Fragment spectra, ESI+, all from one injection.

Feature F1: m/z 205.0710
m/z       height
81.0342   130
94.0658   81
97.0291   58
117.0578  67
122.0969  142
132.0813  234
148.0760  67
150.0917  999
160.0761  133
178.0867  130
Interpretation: Ion formula C8H13O6+; adduct and structure open. This scan alone may not settle the call. Much of the strong signal is not assigned to this ion. Observed at 6.6 min.

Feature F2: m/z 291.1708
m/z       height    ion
72.0816   126       C4H10N+
95.0860   40        C7H11+
107.0497  999       C7H7O+
126.0554  145       C6H8NO2+
137.0600  57        C8H9O2+
156.0660  66        C7H10NO3+
168.0660  180       C8H10NO3+
168.1026  65        C9H14NO2+
185.1296  64        C9H17N2O2+
186.0766  215
198.0769  78
237.1487  45        C14H21O3+ (C2H2N2 lost)
Interpretation: Ion C16H23N2O3+, likely [M+H]+ of C16H22N2O3; structure open. Observed at 6.6 min.

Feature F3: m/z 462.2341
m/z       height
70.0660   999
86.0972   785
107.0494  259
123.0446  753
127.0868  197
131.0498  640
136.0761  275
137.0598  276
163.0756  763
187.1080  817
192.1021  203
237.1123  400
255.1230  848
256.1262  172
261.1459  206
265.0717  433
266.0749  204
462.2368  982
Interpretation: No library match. No formula scored well. By mass alone: 136.0761 C8H10NO+, 127.0868 C6H11N2O+, 123.0446 C7H7O2+, 107.0494 C7H7O+, 86.0972 C5H12N+. Observed at 6.6 min.

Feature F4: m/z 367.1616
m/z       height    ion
69.0341   185       C4H5O+
70.0660   284       C4H8N+
81.0340   188       C5H5O+
84.0815   600       C5H10N+
85.0294   275       C4H5O2+
91.0552   254       C7H7+
97.0292   356       C5H5O2+
98.0972   301       C6H12N+
107.0496  378       C7H7O+
108.0450  289       C6H6NO+
117.0703  191       C9H9+
126.0554  238       C6H8NO2+
130.0868  346       C6H12NO2+
145.0650  210       C10H9O+
147.0919  433       C9H11N2+
161.1289  423       C7H17N2O2+
281.1501  999       C14H21N2O4+ (C2H2N2O2 lost)
350.1299  361
Interpretation: Ion C16H23N4O6+, likely [M+H]+ of C16H22N4O6; structure open. This scan alone may not settle the call. Observed at 6.7 min.

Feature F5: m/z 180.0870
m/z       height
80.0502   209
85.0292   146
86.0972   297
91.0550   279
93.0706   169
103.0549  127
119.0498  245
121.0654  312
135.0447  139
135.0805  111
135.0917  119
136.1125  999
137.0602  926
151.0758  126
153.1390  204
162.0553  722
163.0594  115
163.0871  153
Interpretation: Ion formula probably C6H14NO5+. Much of the strong signal is not assigned to this ion. Observed at 6.6 min.

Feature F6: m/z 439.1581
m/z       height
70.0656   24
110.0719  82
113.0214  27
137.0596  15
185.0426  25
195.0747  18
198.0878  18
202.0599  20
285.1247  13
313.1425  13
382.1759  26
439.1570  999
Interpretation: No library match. No formula scored well. By mass alone: 110.0719 C5H8N3+, 70.0656 C4H8N+. Observed at 6.6 min.

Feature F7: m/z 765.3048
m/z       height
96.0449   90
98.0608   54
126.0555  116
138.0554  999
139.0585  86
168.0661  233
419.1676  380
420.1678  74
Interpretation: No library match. No formula scored well. By mass alone: 168.0661 C8H10NO3+, 138.0554 C7H8NO2+, 126.0555 C6H8NO2+, 98.0608 C5H8NO+, 96.0449 C5H6NO+. Observed at 6.6 min.

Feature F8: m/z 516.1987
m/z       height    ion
86.0972   95        C5H12N+
108.0814  293       C7H10N+
130.0656  234       C9H8N+
136.0760  103       C8H10NO+
150.0554  330       C8H8NO2+
152.0710  329       C8H10NO2+
163.0870  250       C9H11N2O+
207.0772  85        C10H11N2O3+
249.1027  152       C16H13N2O+
263.1185  156       C17H15N2O+
275.1184  278       C18H15N2O+
281.1292  157       C17H17N2O2+
292.1456  127       C18H18N3O+
310.1550  76
387.1410  97        C16H23N2O9+
443.1824  161       C23H27N2O7+ (C2H3NO2 lost)
472.2089  217       C24H30N3O7+ (CO2 lost)
516.1990  999       C25H30N3O9+ precursor
Interpretation: Ion C25H30N3O9+, likely [M+H]+ of C25H29N3O9; structure open. Observed at 6.6 min.
Candidates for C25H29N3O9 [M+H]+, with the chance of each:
Cc1ncc(COC2OC(CO)C(O)C(O)C2O)c(C2NC(C(=O)O)Cc3c2[nH]c2ccccc32)c1O (in silico) 21%
not listed 79%

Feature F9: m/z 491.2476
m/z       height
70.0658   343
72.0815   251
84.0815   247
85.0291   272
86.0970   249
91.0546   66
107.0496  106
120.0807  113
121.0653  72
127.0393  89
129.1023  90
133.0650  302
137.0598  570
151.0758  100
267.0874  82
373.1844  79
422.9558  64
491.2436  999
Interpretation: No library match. No formula scored well. By mass alone: 133.0650 C9H9O+, 127.0393 C6H7O3+, 121.0653 C8H9O+, 107.0496 C7H7O+, 91.0546 C7H7+, 86.0970 C5H12N+, 85.0291 C4H5O2+, 84.0815 C5H10N+, 72.0815 C4H10N+, 70.0658 C4H8N+. Observed at 6.6 min.

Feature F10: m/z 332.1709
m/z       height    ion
84.0450   125
84.0815   70
86.0970   115
98.9850   307
99.0558   109
105.0013  232
107.0497  619       C7H7O+
124.0761  120
130.0656  123
132.0811  69
133.0322  581
137.0602  999       C8H9O2+
142.0871  240
167.0707  884       C9H11O3+
169.0764  111
181.0616  112
200.1283  130       C10H18NO3+
315.1387  129
Interpretation: Ion formula probably C15H26NO7+. The call may need more than this one scan. Observed at 6.6 min.

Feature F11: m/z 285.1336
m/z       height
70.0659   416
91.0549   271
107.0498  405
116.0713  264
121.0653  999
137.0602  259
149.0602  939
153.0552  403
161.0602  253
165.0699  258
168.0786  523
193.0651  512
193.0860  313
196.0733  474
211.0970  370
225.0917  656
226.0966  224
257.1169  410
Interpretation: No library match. No formula scored well. By mass alone: 153.0552 C8H9O3+, 121.0653 C8H9O+, 116.0713 C5H10NO2+, 107.0498 C7H7O+, 91.0549 C7H7+, 70.0659 C4H8N+. Observed at 6.6 min.

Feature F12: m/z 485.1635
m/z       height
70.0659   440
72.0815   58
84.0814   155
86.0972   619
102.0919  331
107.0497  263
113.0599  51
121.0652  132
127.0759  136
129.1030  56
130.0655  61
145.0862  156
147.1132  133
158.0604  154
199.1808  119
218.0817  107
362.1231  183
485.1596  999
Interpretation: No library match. Ranked ion formulas (unconfirmed): C18H25N6O10+ (93% of fragment height). By mass alone: 158.0604 C10H8NO+, 147.1132 C6H15N2O2+, 145.0862 C7H13O3+, 130.0655 C9H8N+, 129.1030 C6H13N2O+, 127.0759 C7H11O2+, 121.0652 C8H9O+, 113.0599 C6H9O2+, 107.0497 C7H7O+, 102.0919 C5H12NO+, 86.0972 C5H12N+, 84.0814 C5H10N+, 72.0815 C4H10N+, 70.0659 C4H8N+. Observed at 6.6 min.

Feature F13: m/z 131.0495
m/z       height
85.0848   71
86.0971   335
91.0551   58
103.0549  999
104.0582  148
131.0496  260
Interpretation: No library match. No formula scored well. Neutral losses: CO to 103.0549. By mass alone: 103.0549 C8H7+, 91.0551 C7H7+. Observed at 6.6 min.

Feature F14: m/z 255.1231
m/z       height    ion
57.0344   111       C3H5O+
71.0500   125       C4H7O+
75.0449   100       C3H7O2+
91.0549   115       C7H7+
103.0549  252       C8H7+
110.0369  104       C6H6O2+•
119.0498  155       C8H7O+
121.0654  125       C8H9O+
123.0446  232       C7H7O2+
131.0497  999       C9H7O+
132.0529  125
137.0601  270       C8H9O2+
138.0682  271       C8H10O2+•
151.0758  134       C9H11O2+
163.0758  456       C10H11O2+ (C3H8O3 lost)
166.0629  381       C9H10O3+•
177.1027  110
181.0865  232       C10H13O3+ (C3H6O2 lost)
Interpretation: Ion C13H19O5+, likely [M+H]+ of C13H18O5; structure open. Observed at 6.5 min.

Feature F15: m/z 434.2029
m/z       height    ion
57.0344   65        C3H5O+
85.0291   135       C4H5O2+
103.0549  165       C8H7+
119.0497  91        C8H7O+
131.0496  978       C9H7O+
132.0529  115
137.0601  209       C8H9O2+
138.0682  119       C8H10O2+•
148.0523  117       C9H8O2+•
151.0758  112       C9H11O2+
163.0758  662       C10H11O2+
164.0793  66
166.0628  229       C9H10O3+•
181.0864  248       C10H13O3+
237.1129  289       C13H17O4+
255.1234  999       C13H19O5+
256.1269  145
399.1671  83        C19H27O9+ (H2O + NH3 lost)
Interpretation: [M+NH4]+ of C19H28O10; a weak lead is COc1cc(C=CCO)ccc1OC(CO)COC1OC(CO)C(O)C(O)C1O or something close to it. Observed at 6.5 min.
Candidates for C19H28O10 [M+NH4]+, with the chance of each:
COc1cc(C=CCO)ccc1OC(CO)COC1OC(CO)C(O)C(O)C1O 28%
COc1cc(C=CCOC(CO)COC2OC(CO)C(O)C(O)C2O)ccc1O 13%
not listed 59%

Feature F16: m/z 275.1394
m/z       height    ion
98.0607   76        C5H8NO+
118.0657  157       C8H8N+
132.0813  310       C9H10N+
144.0660  83        C6H10NO3+
144.0811  158       C10H10N+
146.0604  676       C9H8NO+
147.0640  85
158.0842  90
170.0606  45        C11H8NO+
188.0711  999       C11H10NO2+ (C4H9NO lost)
189.0746  167
229.1338  85        C14H17N2O+ (CH2O2 lost)
257.1288  46        C15H17N2O2+ (H2O lost)
275.1394  184       C15H19N2O3+ precursor
Interpretation: [M+H]+ of C15H18N2O3; a weak lead is 3-(1H-indol-3-yl)-2-(2-methylpropanamido)propanoic acid, CC(C)C(=O)NC(Cc1c[nH]c2ccccc12)C(=O)O or something close to it. Class: Indoles and derivatives. Observed at 6.6 min.

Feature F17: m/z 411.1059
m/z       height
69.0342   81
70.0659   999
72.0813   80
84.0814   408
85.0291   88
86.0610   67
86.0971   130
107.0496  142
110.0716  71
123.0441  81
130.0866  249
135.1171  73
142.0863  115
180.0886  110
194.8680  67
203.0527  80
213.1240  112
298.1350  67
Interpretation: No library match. No formula scored well. By mass alone: 135.1171 C10H15+, 130.0866 C6H12NO2+, 110.0716 C5H8N3+, 107.0496 C7H7O+, 86.0971 C5H12N+, 85.0291 C4H5O2+, 84.0814 C5H10N+, 72.0813 C4H10N+, 70.0659 C4H8N+, 69.0342 C4H5O+. Observed at 6.6 min.

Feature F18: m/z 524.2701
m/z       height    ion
70.0659   195       C4H8N+
72.0813   69        C4H10N+
84.0815   95        C5H10N+
85.0289   60        C4H5O2+
86.0969   95        C5H12N+
107.0498  81        C7H7O+
136.0762  102       C8H10NO+
137.0601  85        C8H9O2+
154.0865  77        C8H12NO2+
173.1935  52
174.1491  112       C9H20NO2+
221.0954  225
270.2297  62        C13H28N5O+
363.1927  108       C19H27N2O5+
395.2256  227
467.1513  220
491.8931  56
524.2713  999       C22H39N5NaO8+ precursor
Interpretation: Ion C22H39N5NaO8+, likely [M+Na]+ of C22H39N5O8; structure open. This ion alone may not settle the call. Observed at 6.6 min.

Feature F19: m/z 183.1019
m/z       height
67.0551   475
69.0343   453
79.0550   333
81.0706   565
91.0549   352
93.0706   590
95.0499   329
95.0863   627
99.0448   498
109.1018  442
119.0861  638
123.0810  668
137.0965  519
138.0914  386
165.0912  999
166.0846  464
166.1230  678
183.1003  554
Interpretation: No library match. No formula scored well. Neutral losses: H2O to 165.0912, CH2O2 to 137.0965, C2H4O2 to 123.0810, CH2O2 + H2O to 119.0861. By mass alone: 137.0965 C9H13O+, 123.0810 C8H11O+, 119.0861 C9H11+, 109.1018 C8H13+, 99.0448 C5H7O2+, 95.0863 C7H11+, 95.0499 C6H7O+, 93.0706 C7H9+, 91.0549 C7H7+, 81.0706 C6H9+, 79.0550 C6H7+, 69.0343 C4H5O+. Observed at 6.6 min.

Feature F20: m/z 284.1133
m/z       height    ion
69.0342   227       C4H5O+
73.0293   803       C3H5O2+
81.0342   389       C5H5O+
89.0604   999       C4H9O2+
97.0291   253       C5H5O2+
107.0496  247       C7H7O+
114.9619  212
127.0394  249       C6H7O3+
133.0864  434       C6H13O3+
145.0504  202       C6H9O4+
161.0602  214       C10H9O2+
178.0870  191       C10H12NO2+
214.0977  562
225.0919  465
239.1493  604
253.0869  560
267.1442  190
284.1129  297       C13H18NO6+ precursor
Interpretation: Ion formula probably C13H18NO6+. This ion alone may not settle the call. Observed at 6.5 min.

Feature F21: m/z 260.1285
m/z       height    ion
81.0342   246       C5H5O+
81.0704   252       C6H9+
86.0971   659       C5H12N+
107.0499  497       C7H7O+
108.0451  254       C6H6NO+
109.0765  230
111.0445  231       C6H7O2+
120.0813  230       C8H10N+
130.0656  278       C9H8N+
137.0605  999       C8H9O2+
149.0234  260       C8H5O3+
151.0759  328       C9H11O2+
151.1237  703
158.0602  260       C10H8NO+
166.0867  330       C9H12NO2+ (C6H6O lost)
242.1015  291
243.1131  289
260.1310  262       C15H18NO3+ precursor
Interpretation: Ion C15H18NO3+, likely [M+H]+ of C15H17NO3; structure open. Observed at 6.6 min.

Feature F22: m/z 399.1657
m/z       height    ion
69.0344   85        C4H5O+
81.0343   41        C5H5O+
85.0292   244       C4H5O2+
97.0291   72        C5H5O2+
103.0549  260       C8H7+
127.0396  75        C6H7O3+
131.0497  999       C9H7O+
132.0529  107
148.0523  144       C9H8O2+•
161.0600  51        C10H9O2+
163.0758  611       C10H11O2+
164.0792  73
237.1130  124       C13H17O4+
399.1689  45        C19H27O9+ precursor
Interpretation: [M+H-H2O]+ of C19H28O10; a weak lead is COc1cc(C=CCO)ccc1OC(CO)COC1OC(CO)C(O)C(O)C1O or something close to it. Observed at 6.6 min.
Candidates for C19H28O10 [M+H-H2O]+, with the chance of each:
COc1cc(C=CCO)ccc1OC(CO)COC1OC(CO)C(O)C(O)C1O 9%
COc1cc(C=CCOC(CO)COC2OC(CO)C(O)C(O)C2O)ccc1O 4%
not listed 87%

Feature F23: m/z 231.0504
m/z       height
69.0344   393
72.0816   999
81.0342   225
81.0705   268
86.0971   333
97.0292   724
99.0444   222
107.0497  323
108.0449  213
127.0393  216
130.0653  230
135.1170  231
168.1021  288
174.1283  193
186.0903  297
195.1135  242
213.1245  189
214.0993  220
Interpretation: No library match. No formula scored well. By mass alone: 127.0393 C6H7O3+, 108.0449 C6H6NO+, 99.0444 C5H7O2+, 97.0292 C5H5O2+, 81.0342 C5H5O+. Observed at 6.6 min.

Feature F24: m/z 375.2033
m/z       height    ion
69.0343   65        C4H5O+
70.0659   81        C4H8N+
85.0291   82        C4H5O2+
86.0970   63        C5H12N+
107.0498  595       C7H7O+
108.0530  88
109.0289  89        C6H5O2+
110.0719  999       C5H8N3+
111.0750  69
127.0397  95        C6H7O3+
137.0601  546       C8H9O2+
179.0712  96        C10H11O3+
205.0706  91
213.0658  83
223.1555  94        C11H19N4O+
244.0836  557
269.1618  488       C12H21N4O3+
375.2042  316       C19H27N4O4+ precursor
Interpretation: Ion formula probably C19H27N4O4+. Observed at 6.7 min.

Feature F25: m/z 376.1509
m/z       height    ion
69.0343   59        C4H5O+
70.0660   140       C4H8N+
85.0291   103       C4H5O2+
91.0550   86        C7H7+
96.0689   113
107.0498  82        C7H7O+
109.0289  61        C6H5O2+
109.0767  363       C6H9N2+
124.0876  89        C6H10N3+
126.1030  150       C6H12N3+
127.0396  102       C6H7O3+
129.0552  611       C6H9O3+
137.0601  127       C8H9O2+
153.0664  91        C7H9N2O2+
170.0929  168       C7H12N3O2+
272.1400  143       C15H18N3O2+
316.1298  102       C16H18N3O4+ (C2H4O2 lost)
376.1514  999       C18H22N3O6+ precursor
Interpretation: Ion C18H22N3O6+, likely [M+H]+ of C18H21N3O6; structure open. This scan alone may not settle the call. Observed at 6.6 min.

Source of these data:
Organism or sample type: Cyrtopodium glutiniferum
Mass spectrometer: Q Exactive Plus
Preparation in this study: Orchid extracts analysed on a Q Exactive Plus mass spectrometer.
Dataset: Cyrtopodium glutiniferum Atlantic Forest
